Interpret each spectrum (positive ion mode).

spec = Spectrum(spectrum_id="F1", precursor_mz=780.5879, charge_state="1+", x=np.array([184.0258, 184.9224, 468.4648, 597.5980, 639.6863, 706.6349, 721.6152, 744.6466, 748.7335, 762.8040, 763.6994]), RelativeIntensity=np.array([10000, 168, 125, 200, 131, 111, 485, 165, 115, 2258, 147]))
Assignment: Best ion formula, uncertain: C45H83NO7P+. tR 20.0 min.

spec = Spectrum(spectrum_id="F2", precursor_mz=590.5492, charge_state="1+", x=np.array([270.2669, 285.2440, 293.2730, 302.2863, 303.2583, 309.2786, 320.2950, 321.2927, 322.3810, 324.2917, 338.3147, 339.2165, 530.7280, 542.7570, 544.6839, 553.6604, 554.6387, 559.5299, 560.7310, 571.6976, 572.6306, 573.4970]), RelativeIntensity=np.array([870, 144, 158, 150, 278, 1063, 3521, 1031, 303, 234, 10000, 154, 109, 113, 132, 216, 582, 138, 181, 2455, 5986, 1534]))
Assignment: Ion formula C38H72NO3+; adduct and structure open. A better scan would help confirm this. tR 23.5 min.

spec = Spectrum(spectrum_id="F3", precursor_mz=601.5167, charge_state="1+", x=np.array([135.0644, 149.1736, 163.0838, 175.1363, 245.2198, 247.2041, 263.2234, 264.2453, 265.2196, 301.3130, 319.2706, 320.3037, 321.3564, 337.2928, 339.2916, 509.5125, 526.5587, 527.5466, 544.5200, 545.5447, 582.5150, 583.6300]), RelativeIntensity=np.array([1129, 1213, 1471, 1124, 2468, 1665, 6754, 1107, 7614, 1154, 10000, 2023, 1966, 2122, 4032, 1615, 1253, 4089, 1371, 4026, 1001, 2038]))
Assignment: Best ion formula, uncertain: C39H69O4+. Much of the strong signal is not assigned to this ion. tR 27.6 min.

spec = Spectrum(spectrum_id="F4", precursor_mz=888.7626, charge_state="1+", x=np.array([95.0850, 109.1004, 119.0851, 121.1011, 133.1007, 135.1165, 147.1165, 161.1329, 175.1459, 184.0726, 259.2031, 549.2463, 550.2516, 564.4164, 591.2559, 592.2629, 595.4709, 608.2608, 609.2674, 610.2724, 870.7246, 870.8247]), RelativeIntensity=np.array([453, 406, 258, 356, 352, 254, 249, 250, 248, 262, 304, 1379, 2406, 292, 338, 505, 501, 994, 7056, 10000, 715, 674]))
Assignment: Best ion formula, uncertain: C55H102NO7+. Much of the strong signal is not assigned to this ion. tR 24.7 min.

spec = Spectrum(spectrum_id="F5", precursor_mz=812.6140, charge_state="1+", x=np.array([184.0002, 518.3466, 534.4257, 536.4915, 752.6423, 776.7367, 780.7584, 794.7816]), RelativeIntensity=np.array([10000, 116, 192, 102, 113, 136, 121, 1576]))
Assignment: Probably PC 38:3, C46H86NO8P, as [M+H]+. tR 21.8 min.
Peaks: 184.0002: C3H7NO6P+

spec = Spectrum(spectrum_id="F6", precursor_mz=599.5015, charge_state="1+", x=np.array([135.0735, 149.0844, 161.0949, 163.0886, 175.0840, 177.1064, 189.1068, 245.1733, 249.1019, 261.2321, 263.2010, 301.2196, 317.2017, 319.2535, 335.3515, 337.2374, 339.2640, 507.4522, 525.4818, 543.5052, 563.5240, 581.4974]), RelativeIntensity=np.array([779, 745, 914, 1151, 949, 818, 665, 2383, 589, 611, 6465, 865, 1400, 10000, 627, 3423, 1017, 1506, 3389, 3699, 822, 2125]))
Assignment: Best ion formula, uncertain: C39H67O4+. tR 27.1 min.

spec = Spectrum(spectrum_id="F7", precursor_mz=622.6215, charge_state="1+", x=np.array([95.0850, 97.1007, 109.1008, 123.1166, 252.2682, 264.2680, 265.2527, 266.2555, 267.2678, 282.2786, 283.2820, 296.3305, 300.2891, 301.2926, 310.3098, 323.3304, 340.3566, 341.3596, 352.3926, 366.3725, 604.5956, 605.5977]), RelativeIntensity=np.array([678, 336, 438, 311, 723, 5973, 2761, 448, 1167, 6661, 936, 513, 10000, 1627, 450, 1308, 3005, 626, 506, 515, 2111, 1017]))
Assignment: Formula candidates: C39H80N3O2+ 0.87. Assuming C39H80N3O2+: fragments: 366.3725 C24H48NO+, 352.3926 C24H50N+, 340.3566 C22H46NO+, 323.3304 C22H43O+, 310.3098 C20H40NO+, 300.2891 C18H38NO2+, 296.3305 C20H42N+, 282.2786 C18H36NO+, 267.2678 C18H35O+, 265.2527 C18H33O+, 264.2680 C18H34N+, 252.2682 C17H34N+, 109.1008 C8H13+, 95.0850 C7H11+. tR 24.3 min.

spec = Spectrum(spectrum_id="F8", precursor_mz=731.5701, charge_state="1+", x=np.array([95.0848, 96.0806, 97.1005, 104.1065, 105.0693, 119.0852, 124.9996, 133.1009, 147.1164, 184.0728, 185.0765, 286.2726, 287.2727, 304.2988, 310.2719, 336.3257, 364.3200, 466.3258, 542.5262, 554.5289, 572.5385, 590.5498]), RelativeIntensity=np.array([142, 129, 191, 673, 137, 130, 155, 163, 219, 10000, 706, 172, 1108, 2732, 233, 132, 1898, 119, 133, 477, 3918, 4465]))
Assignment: Neutral losses: C2H8NO4P to 590.5498. Small ions: 104.1065 C5H14NO+. Formula candidates: C40H80N2O7P+ 0.14. tR 20.7 min.

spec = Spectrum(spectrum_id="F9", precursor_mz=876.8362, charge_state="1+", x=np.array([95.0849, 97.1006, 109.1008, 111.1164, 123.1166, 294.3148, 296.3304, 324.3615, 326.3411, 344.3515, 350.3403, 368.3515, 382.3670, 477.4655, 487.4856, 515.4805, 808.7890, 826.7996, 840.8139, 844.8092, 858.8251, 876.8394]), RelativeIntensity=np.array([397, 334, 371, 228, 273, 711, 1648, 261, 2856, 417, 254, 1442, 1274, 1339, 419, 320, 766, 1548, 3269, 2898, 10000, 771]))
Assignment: [M+H]+ of C56H109NO5; a weak lead is CCCCCCCCCCCCCCCCCCCCC(=O)OCCCCCC=CCCCCCCCC(=O)NC(CO)C(O)CCCCCCCCCCCCCCCCC or something close to it. tR 25.4 min.
Peaks: 294.3148: C20H40N+ | 296.3304: C20H42N+ | 326.3411: C21H44NO+ | 344.3515: C21H46NO2+ | 368.3515: C23H46NO2+ | 382.3670: C24H48NO2+ | 477.4655: C32H61O2+ | 487.4856: C34H63O+ | 808.7890: C55H102NO2+ (loss of CH8O3) | 826.7996: C55H104NO3+ (loss of CH6O2) | 840.8139: C56H106NO3+ (loss of 2 H2O) | 844.8092: C55H106NO4+ (loss of CH4O) | 858.8251: C56H108NO4+ (loss of H2O) | 876.8394: precursor

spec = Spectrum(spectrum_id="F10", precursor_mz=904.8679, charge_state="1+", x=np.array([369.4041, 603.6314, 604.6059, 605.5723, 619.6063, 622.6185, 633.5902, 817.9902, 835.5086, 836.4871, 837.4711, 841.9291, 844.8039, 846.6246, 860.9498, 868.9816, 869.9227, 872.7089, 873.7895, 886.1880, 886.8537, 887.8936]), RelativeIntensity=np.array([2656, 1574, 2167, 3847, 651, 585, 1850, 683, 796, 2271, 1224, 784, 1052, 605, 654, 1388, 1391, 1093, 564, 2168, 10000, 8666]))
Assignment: C58H114NO5+; most likely C58H113NO5 as [M+H]+. No structure assigned. tR 31.2 min.

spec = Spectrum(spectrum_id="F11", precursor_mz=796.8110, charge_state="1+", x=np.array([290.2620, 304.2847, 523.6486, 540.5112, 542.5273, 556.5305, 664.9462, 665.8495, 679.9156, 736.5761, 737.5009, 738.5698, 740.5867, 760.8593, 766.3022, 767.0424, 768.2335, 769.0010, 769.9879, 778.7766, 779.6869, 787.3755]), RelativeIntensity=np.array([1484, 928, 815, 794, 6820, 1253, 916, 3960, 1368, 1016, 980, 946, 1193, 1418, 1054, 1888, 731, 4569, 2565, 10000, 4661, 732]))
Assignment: Best ion formula, uncertain: C51H106NO4+. Another ion of the same compound would help confirm this. tR 30.7 min.

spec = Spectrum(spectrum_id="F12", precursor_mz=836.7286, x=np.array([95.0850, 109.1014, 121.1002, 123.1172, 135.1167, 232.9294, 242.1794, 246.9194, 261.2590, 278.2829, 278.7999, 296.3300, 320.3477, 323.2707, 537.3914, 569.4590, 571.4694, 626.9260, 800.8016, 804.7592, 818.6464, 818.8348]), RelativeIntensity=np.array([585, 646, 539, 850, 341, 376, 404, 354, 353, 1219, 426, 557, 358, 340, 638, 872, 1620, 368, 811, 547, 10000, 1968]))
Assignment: Small ions: 109.1014 C8H13+, 95.0850 C7H11+. tR 25.7 min.

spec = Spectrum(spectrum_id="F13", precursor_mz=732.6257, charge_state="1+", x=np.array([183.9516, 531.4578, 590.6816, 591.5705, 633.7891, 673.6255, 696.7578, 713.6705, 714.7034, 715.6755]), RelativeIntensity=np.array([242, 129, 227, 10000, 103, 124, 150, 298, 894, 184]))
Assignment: Formula candidates: C49H82NO3+ 0.34. tR 22.3 min.

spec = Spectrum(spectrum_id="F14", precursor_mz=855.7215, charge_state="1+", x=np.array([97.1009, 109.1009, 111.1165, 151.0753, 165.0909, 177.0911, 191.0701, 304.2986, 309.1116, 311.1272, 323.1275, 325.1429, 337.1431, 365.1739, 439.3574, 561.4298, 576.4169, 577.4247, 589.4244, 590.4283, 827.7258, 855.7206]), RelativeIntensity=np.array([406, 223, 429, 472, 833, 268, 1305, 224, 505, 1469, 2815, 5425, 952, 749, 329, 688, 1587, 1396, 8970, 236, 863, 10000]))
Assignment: Small ions: 165.0909 C10H13O2+, 151.0753 C9H11O2+. tR 31.2 min.

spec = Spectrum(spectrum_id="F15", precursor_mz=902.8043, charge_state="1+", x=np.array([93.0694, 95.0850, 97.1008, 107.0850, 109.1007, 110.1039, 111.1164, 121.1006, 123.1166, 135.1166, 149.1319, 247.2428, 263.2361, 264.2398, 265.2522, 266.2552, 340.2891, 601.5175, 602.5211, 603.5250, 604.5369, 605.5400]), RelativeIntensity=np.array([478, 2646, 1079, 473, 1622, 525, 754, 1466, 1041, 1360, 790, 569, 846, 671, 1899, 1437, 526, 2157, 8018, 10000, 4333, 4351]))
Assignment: Small ions: 149.1319 C11H17+, 135.1166 C10H15+, 123.1166 C9H15+, 121.1006 C9H13+, 111.1164 C8H15+, 109.1007 C8H13+, 97.1008 C7H13+, 95.0850 C7H11+. tR 27.9 min.

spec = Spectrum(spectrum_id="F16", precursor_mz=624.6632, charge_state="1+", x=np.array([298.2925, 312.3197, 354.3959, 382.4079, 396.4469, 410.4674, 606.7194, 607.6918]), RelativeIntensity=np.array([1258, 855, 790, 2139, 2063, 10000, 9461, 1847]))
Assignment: Best ion formula, uncertain: C41H86NO2+. A better scan would help confirm this. tR 25.6 min.

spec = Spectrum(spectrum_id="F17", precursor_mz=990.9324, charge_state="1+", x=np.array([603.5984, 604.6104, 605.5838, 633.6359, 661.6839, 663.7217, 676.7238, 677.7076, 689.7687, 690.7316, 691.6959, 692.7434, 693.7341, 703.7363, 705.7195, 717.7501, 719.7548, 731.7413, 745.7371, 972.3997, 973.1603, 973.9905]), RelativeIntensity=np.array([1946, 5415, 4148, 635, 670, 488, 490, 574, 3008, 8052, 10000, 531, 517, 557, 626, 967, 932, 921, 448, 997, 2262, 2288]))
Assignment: Best ion formula, uncertain: C63H122NO6+. What was isolated is the M+2 isotope of that ion. tR 31.6 min.

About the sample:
Source given for the study: soil microbial community
Acquired on: LTQ Orbitrap Velos Pro
Material: arid grassland soil
Time: 0 min after wet-up
Treatment: dry soil, no rewetting
Method: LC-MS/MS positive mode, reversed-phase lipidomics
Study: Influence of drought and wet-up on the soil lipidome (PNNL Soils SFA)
